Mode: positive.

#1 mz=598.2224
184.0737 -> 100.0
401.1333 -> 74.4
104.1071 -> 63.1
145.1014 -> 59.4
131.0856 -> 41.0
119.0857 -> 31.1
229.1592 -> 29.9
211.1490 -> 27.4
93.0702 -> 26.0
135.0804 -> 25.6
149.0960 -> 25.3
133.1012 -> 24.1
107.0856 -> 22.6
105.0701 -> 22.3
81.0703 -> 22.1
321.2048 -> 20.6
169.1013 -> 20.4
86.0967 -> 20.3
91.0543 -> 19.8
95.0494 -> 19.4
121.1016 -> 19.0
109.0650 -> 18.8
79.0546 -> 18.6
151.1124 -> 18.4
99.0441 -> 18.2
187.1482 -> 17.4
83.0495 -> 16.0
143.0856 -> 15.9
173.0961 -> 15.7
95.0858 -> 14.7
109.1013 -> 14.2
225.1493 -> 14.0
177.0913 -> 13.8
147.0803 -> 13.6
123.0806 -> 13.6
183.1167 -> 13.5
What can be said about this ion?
Candidate ion formulas, none certain: C38H32NO6+ (96% of fragment height); C30H36N3O8S+ (100% of fragment height). If C38H32NO6+: main product ions: 401.1333 C32H17+, 229.1592 C16H21O+, 211.1490 C16H19+, 187.1482 C14H19+, 183.1167 C14H15+, 177.0913 C11H13O2+, 173.0961 C12H13O+, 169.1013 C13H13+, 151.1124 C10H15O+, 149.0960 C10H13O+, 147.0803 C10H11O+, 145.1014 C11H13+, 143.0856 C11H11+, 135.0804 C9H11O+, 131.0856 C10H11+, 123.0806 C8H11O+, 121.1016 C9H13+, 119.0857 C9H11+, 109.1013 C8H13+, 109.0650 C7H9O+, 107.0856 C8H11+, 105.0701 C8H9+, 104.1071 C5H14NO+, 99.0441 C5H7O2+, 95.0858 C7H11+, 95.0494 C6H7O+, 93.0702 C7H9+, 91.0543 C7H7+, 86.0967 C5H12N+, 83.0495 C5H7O+, 81.0703 C6H9+, 79.0546 C6H7+. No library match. Eluted at 7.9 min.

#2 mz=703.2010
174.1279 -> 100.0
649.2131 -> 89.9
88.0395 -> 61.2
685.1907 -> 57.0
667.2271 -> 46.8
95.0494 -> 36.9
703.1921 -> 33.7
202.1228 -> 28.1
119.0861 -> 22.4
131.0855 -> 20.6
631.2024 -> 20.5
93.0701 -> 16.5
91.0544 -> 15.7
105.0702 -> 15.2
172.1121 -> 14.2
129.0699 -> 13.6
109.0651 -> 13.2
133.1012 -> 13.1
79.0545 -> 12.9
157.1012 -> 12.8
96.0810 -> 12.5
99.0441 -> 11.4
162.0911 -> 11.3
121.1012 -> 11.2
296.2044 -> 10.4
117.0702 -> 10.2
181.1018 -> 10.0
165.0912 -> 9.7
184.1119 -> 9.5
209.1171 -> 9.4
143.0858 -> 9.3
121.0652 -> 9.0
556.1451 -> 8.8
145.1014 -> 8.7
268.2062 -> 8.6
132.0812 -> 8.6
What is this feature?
Mass differences fit H2O to 685.1907. By mass alone: 174.1279 C12H16N+, 172.1121 C12H14N+, 165.0912 C10H13O2+, 162.0911 C10H12NO+, 157.1012 C12H13+, 145.1014 C11H13+, 143.0858 C11H11+, 132.0812 C9H10N+, 131.0855 C10H11+, 129.0699 C10H9+, 121.1012 C9H13+, 121.0652 C8H9O+, 119.0861 C9H11+, 117.0702 C9H9+, 109.0651 C7H9O+, 105.0702 C8H9+, 99.0441 C5H7O2+, 96.0810 C6H10N+, 95.0494 C6H7O+, 93.0701 C7H9+, 91.0544 C7H7+, 88.0395 C3H6NO2+, 79.0545 C6H7+. Formula: undetermined. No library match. Eluted at 8.1 min.

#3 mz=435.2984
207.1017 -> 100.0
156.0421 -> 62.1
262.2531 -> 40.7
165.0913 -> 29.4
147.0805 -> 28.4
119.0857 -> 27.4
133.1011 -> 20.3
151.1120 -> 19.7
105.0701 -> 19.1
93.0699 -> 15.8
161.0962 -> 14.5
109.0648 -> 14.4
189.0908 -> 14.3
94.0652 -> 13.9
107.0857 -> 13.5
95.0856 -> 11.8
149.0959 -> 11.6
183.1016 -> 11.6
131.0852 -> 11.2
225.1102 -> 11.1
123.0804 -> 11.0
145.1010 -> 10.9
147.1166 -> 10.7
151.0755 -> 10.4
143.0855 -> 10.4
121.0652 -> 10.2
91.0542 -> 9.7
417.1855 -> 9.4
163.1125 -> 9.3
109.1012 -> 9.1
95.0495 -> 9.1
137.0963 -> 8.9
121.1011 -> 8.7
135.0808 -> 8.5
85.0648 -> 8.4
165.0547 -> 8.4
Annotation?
By mass alone: 165.0913 C10H13O2+, 151.1120 C10H15O+, 151.0755 C9H11O2+, 149.0959 C10H13O+, 147.1166 C11H15+, 145.1010 C11H13+, 143.0855 C11H11+, 137.0963 C9H13O+, 135.0808 C9H11O+, 131.0852 C10H11+, 123.0804 C8H11O+, 121.1011 C9H13+, 121.0652 C8H9O+, 119.0857 C9H11+, 109.1012 C8H13+, 109.0648 C7H9O+, 107.0857 C8H11+, 105.0701 C8H9+, 95.0856 C7H11+, 95.0495 C6H7O+, 94.0652 C6H8N+, 93.0699 C7H9+, 91.0542 C7H7+, 85.0648 C5H9O+. Formula: undetermined. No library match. Eluted at 8.2 min.

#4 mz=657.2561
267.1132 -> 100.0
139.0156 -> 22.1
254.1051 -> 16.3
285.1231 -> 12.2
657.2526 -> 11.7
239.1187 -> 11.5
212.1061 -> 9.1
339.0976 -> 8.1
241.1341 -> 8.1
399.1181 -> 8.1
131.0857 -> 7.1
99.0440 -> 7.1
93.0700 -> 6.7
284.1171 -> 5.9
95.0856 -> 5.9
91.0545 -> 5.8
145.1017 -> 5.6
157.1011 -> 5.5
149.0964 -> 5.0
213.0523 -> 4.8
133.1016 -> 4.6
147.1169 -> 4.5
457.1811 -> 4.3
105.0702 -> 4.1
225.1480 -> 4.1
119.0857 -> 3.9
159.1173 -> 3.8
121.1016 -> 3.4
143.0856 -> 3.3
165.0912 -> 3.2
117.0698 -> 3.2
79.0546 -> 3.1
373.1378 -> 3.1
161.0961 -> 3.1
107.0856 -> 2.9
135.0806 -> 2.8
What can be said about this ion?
Ion C35H37N4O9+, likely [M+H]+ of C35H36N4O9; structure open. Eluted at 8.6 min.
Peak formulas, by exact mass: m/z 91.0545 C7H7+; m/z 93.0700 C7H9+; m/z 95.0856 C7H11+; m/z 99.0440 C5H7O2+; m/z 105.0702 C8H9+; m/z 131.0857 C10H11+; m/z 145.1017 C11H13+; m/z 147.1169 C11H15+; m/z 149.0964 C10H13O+; m/z 157.1011 C12H13+; m/z 225.1480 C13H21O3+; m/z 239.1187 C15H15N2O+; m/z 241.1341 C15H17N2O+; m/z 254.1051 C15H14N2O2+•; m/z 267.1132 C16H15N2O2+; m/z 285.1231 C16H17N2O3+; m/z 339.0976 C18H15N2O5+; m/z 399.1181 C20H19N2O7+; m/z 457.1811 C32H25O3+; m/z 657.2526 precursor

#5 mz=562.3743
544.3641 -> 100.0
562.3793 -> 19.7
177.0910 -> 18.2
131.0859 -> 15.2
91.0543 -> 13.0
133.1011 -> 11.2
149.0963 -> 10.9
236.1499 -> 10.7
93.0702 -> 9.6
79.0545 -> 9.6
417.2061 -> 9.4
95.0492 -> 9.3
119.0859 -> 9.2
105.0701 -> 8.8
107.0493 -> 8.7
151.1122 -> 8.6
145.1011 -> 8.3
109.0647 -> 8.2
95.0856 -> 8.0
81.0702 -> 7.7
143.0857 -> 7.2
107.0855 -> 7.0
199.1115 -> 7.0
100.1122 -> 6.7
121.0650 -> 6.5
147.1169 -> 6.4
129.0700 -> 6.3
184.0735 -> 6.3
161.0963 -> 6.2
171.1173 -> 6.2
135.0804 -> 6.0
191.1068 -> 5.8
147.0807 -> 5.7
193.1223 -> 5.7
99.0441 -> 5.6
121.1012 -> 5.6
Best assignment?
Composition C32H52NO7+; not identified further. This scan alone may not settle the call. Eluted at 8.7 min.
Peak formulas, by exact mass: m/z 79.0545 C6H7+; m/z 81.0702 C6H9+; m/z 91.0543 C7H7+; m/z 93.0702 C7H9+; m/z 95.0492 C6H7O+; m/z 95.0856 C7H11+; m/z 99.0441 C5H7O2+; m/z 100.1122 C6H14N+; m/z 105.0701 C8H9+; m/z 107.0493 C7H7O+; m/z 107.0855 C8H11+; m/z 109.0647 C7H9O+; m/z 119.0859 C9H11+; m/z 121.0650 C8H9O+; m/z 121.1012 C9H13+; m/z 129.0700 C10H9+; m/z 131.0859 C10H11+; m/z 135.0804 C9H11O+; m/z 143.0857 C11H11+; m/z 145.1011 C11H13+; m/z 147.0807 C10H11O+; m/z 147.1169 C11H15+; m/z 149.0963 C10H13O+; m/z 151.1122 C10H15O+; m/z 161.0963 C11H13O+; m/z 171.1173 C13H15+; m/z 177.0910 C11H13O2+; m/z 191.1068 C12H15O2+; m/z 193.1223 C12H17O2+; m/z 199.1115 C14H15O+; m/z 236.1499 C10H22NO5+; m/z 544.3641 C32H50NO6+ (H2O lost); m/z 562.3793 precursor

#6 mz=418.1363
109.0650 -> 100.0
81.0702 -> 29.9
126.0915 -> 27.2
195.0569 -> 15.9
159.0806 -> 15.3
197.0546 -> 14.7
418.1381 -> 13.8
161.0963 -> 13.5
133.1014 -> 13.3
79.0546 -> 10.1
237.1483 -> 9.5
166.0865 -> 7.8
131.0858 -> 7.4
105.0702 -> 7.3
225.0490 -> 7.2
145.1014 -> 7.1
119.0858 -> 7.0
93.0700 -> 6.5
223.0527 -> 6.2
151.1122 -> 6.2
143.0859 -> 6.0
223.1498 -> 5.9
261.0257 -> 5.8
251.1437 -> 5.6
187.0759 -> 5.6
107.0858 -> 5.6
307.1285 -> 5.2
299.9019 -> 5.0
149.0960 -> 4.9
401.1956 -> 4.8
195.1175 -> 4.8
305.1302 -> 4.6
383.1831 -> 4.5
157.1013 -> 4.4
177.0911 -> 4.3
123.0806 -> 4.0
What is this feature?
By mass alone: 166.0865 C9H12NO2+, 151.1122 C10H15O+, 145.1014 C11H13+, 143.0859 C11H11+, 131.0858 C10H11+, 126.0915 C7H12NO+, 119.0858 C9H11+, 109.0650 C7H9O+, 107.0858 C8H11+, 105.0702 C8H9+, 93.0700 C7H9+, 81.0702 C6H9+, 79.0546 C6H7+. Formula: undetermined. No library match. Eluted at 8.8 min.

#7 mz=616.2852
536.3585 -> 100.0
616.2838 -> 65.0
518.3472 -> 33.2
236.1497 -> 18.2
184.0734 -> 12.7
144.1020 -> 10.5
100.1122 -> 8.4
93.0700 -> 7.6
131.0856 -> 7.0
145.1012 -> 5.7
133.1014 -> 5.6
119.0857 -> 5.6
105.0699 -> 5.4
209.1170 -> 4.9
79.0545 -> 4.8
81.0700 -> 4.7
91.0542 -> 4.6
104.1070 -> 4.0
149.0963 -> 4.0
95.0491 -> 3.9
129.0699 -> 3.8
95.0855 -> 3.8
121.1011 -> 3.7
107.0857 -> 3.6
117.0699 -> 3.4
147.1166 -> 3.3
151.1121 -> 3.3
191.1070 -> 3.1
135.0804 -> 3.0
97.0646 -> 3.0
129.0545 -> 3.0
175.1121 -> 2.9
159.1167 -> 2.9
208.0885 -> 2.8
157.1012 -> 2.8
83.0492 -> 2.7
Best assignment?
By mass alone: 145.1012 C11H13+, 144.1020 C7H14NO2+, 131.0856 C10H11+, 119.0857 C9H11+, 105.0699 C8H9+, 100.1122 C6H14N+, 93.0700 C7H9+. Formula: undetermined. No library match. Eluted at 8.8 min.

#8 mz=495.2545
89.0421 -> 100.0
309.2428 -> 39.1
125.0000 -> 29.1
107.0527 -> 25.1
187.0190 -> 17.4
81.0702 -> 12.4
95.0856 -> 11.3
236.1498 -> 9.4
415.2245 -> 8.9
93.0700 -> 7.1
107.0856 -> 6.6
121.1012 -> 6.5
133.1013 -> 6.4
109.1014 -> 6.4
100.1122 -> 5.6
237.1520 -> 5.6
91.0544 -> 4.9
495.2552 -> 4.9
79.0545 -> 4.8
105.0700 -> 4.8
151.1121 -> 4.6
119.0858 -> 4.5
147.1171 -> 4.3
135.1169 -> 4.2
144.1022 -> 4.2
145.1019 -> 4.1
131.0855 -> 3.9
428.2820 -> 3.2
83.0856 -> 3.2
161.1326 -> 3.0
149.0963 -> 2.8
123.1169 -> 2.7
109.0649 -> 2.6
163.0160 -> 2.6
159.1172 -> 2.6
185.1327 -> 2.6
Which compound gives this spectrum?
Best ion formula, uncertain: C20H36N6NaO7+. The call may need more than this one scan. Eluted at 9.4 min.

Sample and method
Source given for the study: Ocean Environmental Samples
MS platform: Q Exactive
This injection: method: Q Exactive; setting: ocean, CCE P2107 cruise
Dataset: 220420 CCEP2107JA EnvMetabOrbi
Repository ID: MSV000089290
